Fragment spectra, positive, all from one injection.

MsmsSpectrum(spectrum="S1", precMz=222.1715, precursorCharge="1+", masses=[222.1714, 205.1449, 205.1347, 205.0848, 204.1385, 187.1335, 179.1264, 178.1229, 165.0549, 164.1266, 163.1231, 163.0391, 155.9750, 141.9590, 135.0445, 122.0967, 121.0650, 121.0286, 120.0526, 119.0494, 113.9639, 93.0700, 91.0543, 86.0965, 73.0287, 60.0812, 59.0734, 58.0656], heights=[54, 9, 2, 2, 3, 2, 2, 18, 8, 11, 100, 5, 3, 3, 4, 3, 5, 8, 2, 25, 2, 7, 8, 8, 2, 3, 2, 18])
Best ion formula, uncertain: C11H20N5+. Retention time: 1.9 min.
Assigned peaks: 222.1714 C11H20N5+ (precursor); 205.1449 C11H17N4+; 163.1231 C10H15N2+; 93.0700 C7H9+; 91.0543 C7H7+; 86.0965 C5H12N+; 58.0656 C3H8N+

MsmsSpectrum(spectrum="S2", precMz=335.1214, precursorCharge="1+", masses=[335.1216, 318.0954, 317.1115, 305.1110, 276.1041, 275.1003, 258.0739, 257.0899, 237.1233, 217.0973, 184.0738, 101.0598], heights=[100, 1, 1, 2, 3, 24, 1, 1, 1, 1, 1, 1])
Ion C14H20N2NaO6+, likely [M+Na]+ of C14H20N2O6; structure open. Retention time: 2.0 min.
Assigned peaks: 335.1216 C14H20N2NaO6+ (precursor); 318.0954 C14H17NNaO6+; 305.1110 C13H18N2NaO5+; 275.1003 C12H16N2NaO4+; 258.0739 C12H13NNaO4+; 257.0899 C12H14N2NaO3+; 237.1233 C12H17N2O3+

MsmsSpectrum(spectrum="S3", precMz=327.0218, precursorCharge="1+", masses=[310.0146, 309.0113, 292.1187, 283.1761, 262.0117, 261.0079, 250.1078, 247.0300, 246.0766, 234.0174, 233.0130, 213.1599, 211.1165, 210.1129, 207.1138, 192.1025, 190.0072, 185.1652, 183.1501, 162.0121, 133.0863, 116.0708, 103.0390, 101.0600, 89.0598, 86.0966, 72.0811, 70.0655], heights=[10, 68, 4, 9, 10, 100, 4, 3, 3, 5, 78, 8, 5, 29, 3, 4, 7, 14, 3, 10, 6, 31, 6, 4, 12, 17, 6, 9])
[M+H]+ of C11H10N4O4S2, probably Hirudonucleodisulfide b, CSc1c(C(O)CO)sc2nc3[nH]c(=O)[nH]c(=O)c3nc12. Likely class: Pteridines and derivatives. Retention time: 2.0 min.
Assigned peaks: 309.0113 C11H9N4O3S2+; 233.0130 C9H5N4O2S+; 162.0121 C7H4N3S+; 103.0390 C4H7O3+
Chance of each structure for C11H10N4O4S2 [M+H]+: 71% Hirudonucleodisulfide b, CSc1c(C(O)CO)sc2nc3[nH]c(=O)[nH]c(=O)c3nc12; 29% not listed

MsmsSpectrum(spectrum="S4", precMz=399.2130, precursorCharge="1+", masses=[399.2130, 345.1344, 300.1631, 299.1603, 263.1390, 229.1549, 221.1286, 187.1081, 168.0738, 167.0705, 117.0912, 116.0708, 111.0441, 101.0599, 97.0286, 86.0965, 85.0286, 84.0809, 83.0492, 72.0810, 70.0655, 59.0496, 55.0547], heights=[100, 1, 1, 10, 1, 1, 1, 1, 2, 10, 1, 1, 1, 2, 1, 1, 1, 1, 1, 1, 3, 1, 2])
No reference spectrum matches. Tentative formulas, best first: C19H31N2O7+ (92% of fragment height). Under C19H31N2O7+: main product ions: 299.1603 C14H23N2O5+, 263.1390 C14H19N2O3+, 229.1549 C11H21N2O3+, 221.1286 C12H17N2O2+, 187.1081 C8H15N2O3+, 167.0705 C9H11O3+, 117.0912 C6H13O2+, 116.0708 C5H10NO2+, 111.0441 C6H7O2+, 101.0599 C5H9O2+, 97.0286 C5H5O2+, 86.0965 C5H12N+, 85.0286 C4H5O2+, 84.0809 C5H10N+, 83.0492 C5H7O+, 72.0810 C4H10N+, 70.0655 C4H8N+, 59.0496 C3H7O+, 55.0547 C4H7+. Retention time: 2.0 min.

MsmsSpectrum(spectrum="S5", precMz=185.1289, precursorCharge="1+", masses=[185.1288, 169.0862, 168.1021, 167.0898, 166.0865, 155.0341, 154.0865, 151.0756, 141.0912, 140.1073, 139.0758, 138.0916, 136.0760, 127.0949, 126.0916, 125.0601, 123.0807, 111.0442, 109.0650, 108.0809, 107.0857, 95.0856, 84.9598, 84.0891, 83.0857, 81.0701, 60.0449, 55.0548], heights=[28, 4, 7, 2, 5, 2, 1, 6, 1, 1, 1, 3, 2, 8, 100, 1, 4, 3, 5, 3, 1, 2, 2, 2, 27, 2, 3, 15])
Ion C9H17N2O2+, likely [M+H]+ of C9H16N2O2; structure open. Retention time: 2.0 min.
Assigned peaks: 185.1288 C9H17N2O2+ (precursor); 168.1021 C9H14NO2+; 126.0916 C7H12NO+; 109.0650 C7H9O+; 83.0857 C6H11+; 55.0548 C4H7+

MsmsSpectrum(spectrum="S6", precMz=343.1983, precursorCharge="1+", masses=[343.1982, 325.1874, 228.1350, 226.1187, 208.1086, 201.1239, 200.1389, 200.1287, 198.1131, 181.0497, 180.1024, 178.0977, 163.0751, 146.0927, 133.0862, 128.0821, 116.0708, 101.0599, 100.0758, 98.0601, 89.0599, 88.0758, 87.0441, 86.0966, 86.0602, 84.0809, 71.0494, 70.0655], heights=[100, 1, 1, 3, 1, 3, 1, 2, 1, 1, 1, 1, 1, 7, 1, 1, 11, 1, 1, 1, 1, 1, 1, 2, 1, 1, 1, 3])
Ion C15H27N4O5+, likely [M+H]+ of C15H26N4O5; structure open. Retention time: 2.0 min.
Assigned peaks: 343.1982 C15H27N4O5+ (precursor); 325.1874 C15H25N4O4+; 228.1350 C10H18N3O3+; 226.1187 C10H16N3O3+; 208.1086 C10H14N3O2+; 201.1239 C9H17N2O3+; 200.1389 C9H18N3O2+; 200.1287 C10H18NO3+; 198.1131 C10H16NO3+; 181.0497 C9H9O4+; 180.1024 C10H14NO2+; 178.0977 C9H12N3O+; 163.0751 C10H11O2+; 146.0927 C5H12N3O2+; 133.0862 C6H13O3+; 128.0821 C5H10N3O+; 116.0708 C5H10NO2+; 101.0599 C5H9O2+; 100.0758 C5H10NO+; 98.0601 C5H8NO+; 89.0599 C4H9O2+; 88.0758 C4H10NO+; 87.0441 C4H7O2+; 86.0966 C5H12N+; 86.0602 C4H8NO+; 84.0809 C5H10N+; 71.0494 C4H7O+; 70.0655 C4H8N+

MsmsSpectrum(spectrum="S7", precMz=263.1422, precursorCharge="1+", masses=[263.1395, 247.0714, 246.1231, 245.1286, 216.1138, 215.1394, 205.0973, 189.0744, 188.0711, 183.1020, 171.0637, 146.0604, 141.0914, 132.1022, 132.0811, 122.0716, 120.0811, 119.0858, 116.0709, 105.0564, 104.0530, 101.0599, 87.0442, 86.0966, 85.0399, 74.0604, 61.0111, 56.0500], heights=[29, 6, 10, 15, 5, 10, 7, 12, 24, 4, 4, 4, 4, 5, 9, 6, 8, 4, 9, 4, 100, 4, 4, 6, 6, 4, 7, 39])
Ion C11H23N2O3S+, likely [M+H]+ of C11H22N2O3S; structure open. Likely class: Carboxylic acids and derivatives. Retention time: 2.0 min.
Assigned peaks: 215.1394 C10H19N2O3+; 183.1020 C10H15O3+; 132.1022 C6H14NO2+; 132.0811 C9H10N+; 120.0811 C8H10N+; 116.0709 C5H10NO2+; 104.0530 C4H10NS+; 101.0599 C5H9O2+; 86.0966 C5H12N+; 85.0399 C3H5N2O+; 74.0604 C3H8NO+; 61.0111 C2H5S+; 56.0500 C3H6N+
Chance of each structure for C11H22N2O3S [M+H]+: 20% Met-Leu, CSCCC(N)C(=O)NC(CC(C)C)C(=O)O; 17% methionylisoleucine, CCC(C)C(NC(=O)C(N)CCSC)C(=O)O; 63% not listed

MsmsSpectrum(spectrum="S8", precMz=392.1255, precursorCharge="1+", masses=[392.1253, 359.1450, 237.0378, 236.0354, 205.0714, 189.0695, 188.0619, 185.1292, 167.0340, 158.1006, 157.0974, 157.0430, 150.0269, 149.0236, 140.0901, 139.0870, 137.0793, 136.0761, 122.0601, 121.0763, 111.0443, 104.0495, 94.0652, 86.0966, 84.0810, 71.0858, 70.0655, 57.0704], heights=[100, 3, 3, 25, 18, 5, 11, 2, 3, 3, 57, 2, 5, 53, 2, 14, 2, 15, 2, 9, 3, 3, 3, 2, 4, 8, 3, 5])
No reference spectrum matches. Tentative formulas, best first: C16H21F3N3O3S+ (96% of fragment height); C16H23N3NaO5S+ (100% of fragment height). By mass alone: 157.0974 C7H13N2O2+, 139.0870 C7H11N2O+, 136.0761 C8H10NO+, 121.0763 C7H9N2+, 111.0443 C6H7O2+, 104.0495 C7H6N+, 94.0652 C6H8N+, 84.0810 C5H10N+, 71.0858 C5H11+, 70.0655 C4H8N+, 57.0704 C4H9+. Possible markers: 136.0761 (tyrosine immonium). Retention time: 2.0 min.

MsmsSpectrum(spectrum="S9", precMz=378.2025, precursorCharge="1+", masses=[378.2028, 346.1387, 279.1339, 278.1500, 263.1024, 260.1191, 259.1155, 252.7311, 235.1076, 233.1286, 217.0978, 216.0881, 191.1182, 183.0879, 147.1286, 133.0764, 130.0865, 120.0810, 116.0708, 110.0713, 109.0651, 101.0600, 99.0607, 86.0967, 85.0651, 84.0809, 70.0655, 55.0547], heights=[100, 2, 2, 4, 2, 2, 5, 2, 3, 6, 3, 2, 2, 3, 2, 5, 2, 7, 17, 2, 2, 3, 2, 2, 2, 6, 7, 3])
Best ion formula, uncertain: C19H28N3O5+. Likely class: Carboxylic acids and derivatives. Retention time: 2.0 min.
Assigned peaks: 378.2028 C19H28N3O5+ (precursor); 279.1339 C14H19N2O4+; 278.1500 C14H20N3O3+; 263.1024 C13H15N2O4+; 235.1076 C12H15N2O3+; 233.1286 C13H17N2O2+; 217.0978 C12H13N2O2+; 191.1182 C11H15N2O+; 133.0764 C8H9N2+; 130.0865 C6H12NO2+; 120.0810 C8H10N+; 116.0708 C5H10NO2+; 110.0713 C5H8N3+; 109.0651 C7H9O+; 101.0600 C5H9O2+; 86.0967 C5H12N+; 85.0651 C5H9O+; 84.0809 C5H10N+; 70.0655 C4H8N+; 55.0547 C4H7+
Chance of each structure for C19H27N3O5 [M+H]+: 13% Val-Tyr-Pro, CC(C)C(N)C(=O)NC(Cc1ccc(O)cc1)C(=O)N1CCCC1C(=O)O; 3% Tyr-Val-Pro, CC(C)C(NC(=O)C(N)Cc1ccc(O)cc1)C(=O)N1CCCC1C(=O)O; 84% not listed

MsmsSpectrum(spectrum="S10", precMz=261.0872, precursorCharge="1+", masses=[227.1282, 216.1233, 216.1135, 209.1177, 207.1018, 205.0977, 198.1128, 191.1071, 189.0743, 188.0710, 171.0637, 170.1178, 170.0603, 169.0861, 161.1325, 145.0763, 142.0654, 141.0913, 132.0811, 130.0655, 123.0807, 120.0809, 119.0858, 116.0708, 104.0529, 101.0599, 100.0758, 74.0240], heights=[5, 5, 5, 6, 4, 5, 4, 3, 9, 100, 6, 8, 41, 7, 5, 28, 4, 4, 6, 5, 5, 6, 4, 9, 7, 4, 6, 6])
[M+H]+ of C13H12N2O4; best candidate, uncertain: O=C(O)C1Cc2c([nH]c3ccccc23)C(C(=O)O)N1. Retention time: 2.0 min.
Assigned peaks: 205.0977 C11H13N2O2+; 188.0710 C11H10NO2+; 170.0603 C11H8NO+; 145.0763 C9H9N2+; 142.0654 C10H8N+; 132.0811 C9H10N+; 130.0655 C9H8N+; 120.0809 C8H10N+; 101.0599 C5H9O2+; 74.0240 C2H4NO2+
Chance of each structure for C13H12N2O4 [M+H]+: 65% O=C(O)C1Cc2c([nH]c3ccccc23)C(C(=O)O)N1; 35% not listed

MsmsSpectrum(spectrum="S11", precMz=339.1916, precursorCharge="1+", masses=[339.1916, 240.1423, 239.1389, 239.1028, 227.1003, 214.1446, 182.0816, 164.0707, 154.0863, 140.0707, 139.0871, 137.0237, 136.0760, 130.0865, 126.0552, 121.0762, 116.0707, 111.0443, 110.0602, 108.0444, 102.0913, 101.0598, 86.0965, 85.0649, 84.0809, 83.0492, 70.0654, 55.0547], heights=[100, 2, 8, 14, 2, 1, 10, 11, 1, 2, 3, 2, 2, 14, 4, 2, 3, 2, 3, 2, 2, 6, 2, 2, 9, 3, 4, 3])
Best ion formula, uncertain: C17H27N2O5+. This scan alone may not settle the call. Retention time: 2.1 min.
Assigned peaks: 339.1916 C17H27N2O5+ (precursor); 239.1389 C12H19N2O3+; 239.1028 C11H15N2O4+; 214.1446 C11H20NO3+; 182.0816 C9H12NO3+; 164.0707 C9H10NO2+; 154.0863 C8H12NO2+; 140.0707 C7H10NO2+; 139.0871 C7H11N2O+; 137.0237 C7H5O3+; 136.0760 C8H10NO+; 130.0865 C6H12NO2+; 126.0552 C6H8NO2+; 121.0762 C7H9N2+; 116.0707 C5H10NO2+; 111.0443 C6H7O2+; 110.0602 C6H8NO+; 108.0444 C6H6NO+; 102.0913 C5H12NO+; 101.0598 C5H9O2+; 86.0965 C5H12N+; 85.0649 C5H9O+; 84.0809 C5H10N+; 83.0492 C5H7O+; 70.0654 C4H8N+; 55.0547 C4H7+

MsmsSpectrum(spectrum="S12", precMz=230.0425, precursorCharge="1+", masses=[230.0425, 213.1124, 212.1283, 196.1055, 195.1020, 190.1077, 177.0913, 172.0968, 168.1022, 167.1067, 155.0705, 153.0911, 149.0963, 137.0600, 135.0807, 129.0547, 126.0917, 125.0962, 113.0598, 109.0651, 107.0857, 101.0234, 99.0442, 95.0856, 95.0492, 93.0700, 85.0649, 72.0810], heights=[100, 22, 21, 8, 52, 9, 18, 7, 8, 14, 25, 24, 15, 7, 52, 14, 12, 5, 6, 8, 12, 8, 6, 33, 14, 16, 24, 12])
Composition C10H9NNaO4+; not identified further. Another ion of the same compound would help confirm this. Some main peaks are unassigned, so the spectrum may be mixed. Retention time: 2.1 min.

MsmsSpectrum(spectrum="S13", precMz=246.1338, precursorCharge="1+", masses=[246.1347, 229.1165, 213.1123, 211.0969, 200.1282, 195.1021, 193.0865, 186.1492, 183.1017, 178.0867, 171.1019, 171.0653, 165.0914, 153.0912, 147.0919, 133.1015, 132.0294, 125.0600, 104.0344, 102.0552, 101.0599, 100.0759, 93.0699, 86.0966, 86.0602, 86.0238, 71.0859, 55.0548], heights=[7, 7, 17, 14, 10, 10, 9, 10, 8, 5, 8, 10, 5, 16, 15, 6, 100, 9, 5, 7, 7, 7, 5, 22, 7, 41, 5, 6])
Best ion formula, uncertain: C11H20NO5+. This scan alone may not settle the call. Retention time: 2.1 min.
Assigned peaks: 246.1347 C11H20NO5+ (precursor); 211.0969 C11H15O4+; 200.1282 C10H18NO3+; 193.0865 C11H13O3+; 183.1017 C10H15O3+; 178.0867 C10H12NO2+; 171.1019 C9H15O3+; 171.0653 C8H11O4+; 165.0914 C10H13O2+; 153.0912 C9H13O2+; 133.1015 C10H13+; 125.0600 C7H9O2+; 101.0599 C5H9O2+; 93.0699 C7H9+; 71.0859 C5H11+; 55.0548 C4H7+

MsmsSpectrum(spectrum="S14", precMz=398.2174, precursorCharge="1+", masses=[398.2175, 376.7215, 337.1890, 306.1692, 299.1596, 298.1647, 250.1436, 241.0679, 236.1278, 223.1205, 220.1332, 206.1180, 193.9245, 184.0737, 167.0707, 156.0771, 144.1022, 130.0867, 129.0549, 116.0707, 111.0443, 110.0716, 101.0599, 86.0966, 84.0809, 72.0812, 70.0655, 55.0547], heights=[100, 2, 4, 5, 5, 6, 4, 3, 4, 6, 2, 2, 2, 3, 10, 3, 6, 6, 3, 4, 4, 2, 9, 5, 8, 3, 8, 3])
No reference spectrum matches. Tentative formulas, best first: C20H32NO7+ (86% of fragment height). Under C20H32NO7+: fragments: 298.1647 C15H24NO5+, 250.1436 C14H20NO3+, 236.1278 C13H18NO3+, 220.1332 C13H18NO2+, 206.1180 C12H16NO2+, 167.0707 C9H11O3+, 129.0549 C6H9O3+, 111.0443 C6H7O2+, 101.0599 C5H9O2+, 55.0547 C4H7+. Retention time: 2.1 min.

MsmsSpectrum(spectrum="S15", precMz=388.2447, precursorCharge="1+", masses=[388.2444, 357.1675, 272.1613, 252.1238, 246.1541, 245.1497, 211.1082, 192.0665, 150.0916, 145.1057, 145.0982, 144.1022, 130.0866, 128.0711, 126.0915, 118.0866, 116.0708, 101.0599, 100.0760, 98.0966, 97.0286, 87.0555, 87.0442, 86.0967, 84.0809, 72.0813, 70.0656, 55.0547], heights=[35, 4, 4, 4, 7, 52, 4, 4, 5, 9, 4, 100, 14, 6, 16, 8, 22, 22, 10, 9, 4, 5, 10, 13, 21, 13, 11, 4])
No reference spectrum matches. Tentative formulas, best first: C18H34N3O6+ (93% of fragment height). The first would be C18H33N3O6 as [M+H]+. Under C18H34N3O6+: main product ions: 245.1497 C11H21N2O4+, 211.1082 C10H15N2O3+, 192.0665 C10H10NO3+, 150.0916 C9H12NO+, 144.1022 C7H14NO2+, 130.0866 C6H12NO2+, 128.0711 C6H10NO2+, 126.0915 C7H12NO+, 118.0866 C5H12NO2+, 116.0708 C5H10NO2+, 101.0599 C5H9O2+, 100.0760 C5H10NO+, 98.0966 C6H12N+, 87.0555 C3H7N2O+, 87.0442 C4H7O2+, 86.0967 C5H12N+, 84.0809 C5H10N+, 72.0813 C4H10N+, 70.0656 C4H8N+, 55.0547 C4H7+. Retention time: 2.1 min.

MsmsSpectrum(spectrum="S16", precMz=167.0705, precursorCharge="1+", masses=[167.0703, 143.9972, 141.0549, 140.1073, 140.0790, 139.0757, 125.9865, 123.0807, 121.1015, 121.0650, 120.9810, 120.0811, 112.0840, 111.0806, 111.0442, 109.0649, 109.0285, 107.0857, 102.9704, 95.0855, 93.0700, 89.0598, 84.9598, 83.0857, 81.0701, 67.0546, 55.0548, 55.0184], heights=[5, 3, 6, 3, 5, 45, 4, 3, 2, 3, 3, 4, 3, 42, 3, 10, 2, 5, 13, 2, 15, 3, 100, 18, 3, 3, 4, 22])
Composition C9H11O3+; not identified further. Retention time: 2.1 min.
Assigned peaks: 167.0703 C9H11O3+ (precursor); 141.0549 C7H9O3+; 139.0757 C8H11O2+; 111.0806 C7H11O+; 109.0649 C7H9O+; 93.0700 C7H9+; 83.0857 C6H11+; 55.0548 C4H7+; 55.0184 C3H3O+

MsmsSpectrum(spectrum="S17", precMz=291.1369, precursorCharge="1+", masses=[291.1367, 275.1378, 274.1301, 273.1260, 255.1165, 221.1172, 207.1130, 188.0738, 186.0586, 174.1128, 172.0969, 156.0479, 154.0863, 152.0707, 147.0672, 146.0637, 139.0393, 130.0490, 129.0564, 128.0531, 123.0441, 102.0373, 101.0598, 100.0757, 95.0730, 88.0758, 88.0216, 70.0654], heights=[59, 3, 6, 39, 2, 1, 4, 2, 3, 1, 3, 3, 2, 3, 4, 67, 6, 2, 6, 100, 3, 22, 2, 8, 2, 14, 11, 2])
Best ion formula, uncertain: C12H23N2O4S+. This scan alone may not settle the call. Retention time: 2.1 min.
Assigned peaks: 291.1367 C12H23N2O4S+ (precursor); 207.1130 C11H15N2O2+; 146.0637 C6H12NOS+; 139.0393 C7H7O3+; 128.0531 C6H10NS+; 102.0373 C4H8NS+; 100.0757 C5H10NO+; 88.0758 C4H10NO+; 88.0216 C3H6NS+

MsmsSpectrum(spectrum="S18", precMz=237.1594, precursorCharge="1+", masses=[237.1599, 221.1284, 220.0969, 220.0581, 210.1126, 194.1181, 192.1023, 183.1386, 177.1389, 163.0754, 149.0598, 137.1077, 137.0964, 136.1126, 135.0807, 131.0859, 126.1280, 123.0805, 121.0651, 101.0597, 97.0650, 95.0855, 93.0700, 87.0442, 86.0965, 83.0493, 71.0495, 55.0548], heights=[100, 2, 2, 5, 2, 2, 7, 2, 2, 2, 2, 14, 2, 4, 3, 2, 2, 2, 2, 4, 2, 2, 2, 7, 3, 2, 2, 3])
Best ion formula, uncertain: C13H21N2O2+. May be an in-source fragment. Retention time: 2.1 min.
Assigned peaks: 237.1599 C13H21N2O2+ (precursor); 221.1284 C12H17N2O2+; 194.1181 C11H16NO2+; 192.1023 C11H14NO2+; 183.1386 C11H19O2+; 177.1389 C11H17N2+; 163.0754 C10H11O2+; 149.0598 C9H9O2+; 137.1077 C8H13N2+; 137.0964 C9H13O+; 136.1126 C9H14N+; 135.0807 C9H11O+; 131.0859 C10H11+; 126.1280 C8H16N+; 123.0805 C8H11O+; 121.0651 C8H9O+; 101.0597 C5H9O2+; 97.0650 C6H9O+; 95.0855 C7H11+; 93.0700 C7H9+; 87.0442 C4H7O2+; 86.0965 C5H12N+; 83.0493 C5H7O+; 71.0495 C4H7O+; 55.0548 C4H7+

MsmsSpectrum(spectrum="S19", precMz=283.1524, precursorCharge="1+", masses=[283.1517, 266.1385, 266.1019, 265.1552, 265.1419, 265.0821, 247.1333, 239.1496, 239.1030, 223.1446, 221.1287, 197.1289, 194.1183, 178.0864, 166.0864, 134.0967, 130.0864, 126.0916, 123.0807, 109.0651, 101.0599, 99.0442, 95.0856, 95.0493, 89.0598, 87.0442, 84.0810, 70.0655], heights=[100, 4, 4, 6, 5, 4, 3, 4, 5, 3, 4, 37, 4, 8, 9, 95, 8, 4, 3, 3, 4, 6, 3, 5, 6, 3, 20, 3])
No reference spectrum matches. No formula scored well. By mass alone: 134.0967 C9H12N+, 130.0864 C6H12NO2+, 99.0442 C5H7O2+, 95.0493 C6H7O+, 89.0598 C4H9O2+, 84.0810 C5H10N+. Possible markers: 84.0810 (lysine or pipecolate immonium). Retention time: 2.1 min.

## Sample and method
Organism or sample type: Homo sapiens
Instrument: Q Exactive
Study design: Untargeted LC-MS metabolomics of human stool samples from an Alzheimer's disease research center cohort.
Material: stool
Dataset: U19 Stanford ADRC Samples
Tags: metabolomics, stool samples
